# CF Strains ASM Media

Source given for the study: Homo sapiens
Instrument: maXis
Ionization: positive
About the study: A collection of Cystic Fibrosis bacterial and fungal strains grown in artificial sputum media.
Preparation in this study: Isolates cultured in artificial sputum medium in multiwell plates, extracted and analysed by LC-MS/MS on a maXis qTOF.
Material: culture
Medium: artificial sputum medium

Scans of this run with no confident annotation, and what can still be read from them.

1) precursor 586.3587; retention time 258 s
(141.1017 175) [C7H13N2O+] (183.1486 380) [C10H19N2O+] (190.1204 178) (211.1422 1000) (217.1355 155) [C13H17N2O+] (260.9945 141) (263.1388 392) [C14H19N2O3+] (264.1414 207) (268.9286 139) (324.2350 159) [C22H30NO+] (376.2190 194) [C15H30N5O6+] (435.8868 141) (441.2113 155) [C23H29N4O5+ loss of C8H19NO] (446.9252 141)
Tentative composition C31H48N5O6+.

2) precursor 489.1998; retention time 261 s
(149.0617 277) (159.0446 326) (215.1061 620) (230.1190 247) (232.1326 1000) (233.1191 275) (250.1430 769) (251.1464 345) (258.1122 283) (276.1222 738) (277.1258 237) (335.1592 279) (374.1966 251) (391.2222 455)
Precursor loses H3PO4 to 391.2222.

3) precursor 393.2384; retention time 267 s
(84.0793 149) (133.0635 161) [C9H9O+] (143.0945 161) (149.0608 251) [C9H9O2+] (162.0541 201) [C9H8NO2+] (170.0614 154) [C11H8NO+] (173.0972 154) [C12H13O+] (197.0923 229) [C9H13N2O3+ loss of C12H20O2] (202.1035 222) (215.1073 407) [C14H15O2+ loss of C7H18N2O3] (232.1326 1000) [C14H18NO2+ loss of C7H15NO3] (250.1454 206) [C14H20NO3+ loss of C7H13NO2] (258.9655 154) (357.2224 190)
Tentative composition C21H33N2O5+.
Possible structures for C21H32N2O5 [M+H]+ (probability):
- CCC(N)C(O)C(C)C(=O)NC(CC(C)C)C1Cc2cccc(O)c2C(=O)O1: 0.38
- other: 0.62

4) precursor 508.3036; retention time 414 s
(81.0735 134) (97.1193 138) (107.0866 143) [C8H11+] (109.1007 147) [C8H13+] (121.1019 161) [C9H13+] (135.1143 152) (159.0064 141) (233.2241 134) (325.3217 145) (365.3041 161) [C23H41O3+ loss of CH6NO5P] (367.2854 1000) [C22H39O4+ loss of C2H8NO4P] (368.2856 167) (370.0154 161) (482.3383 136)
Tentatively the lipid PE 19:1 (C24H46NO8P, [M+H]+).

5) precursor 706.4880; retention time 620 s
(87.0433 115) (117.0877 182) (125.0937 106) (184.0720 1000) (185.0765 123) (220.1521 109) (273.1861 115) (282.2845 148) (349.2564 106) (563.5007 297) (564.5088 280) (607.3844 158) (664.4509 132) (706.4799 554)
Fragments with one fitting formula: 87.0433 C4H7O2+.
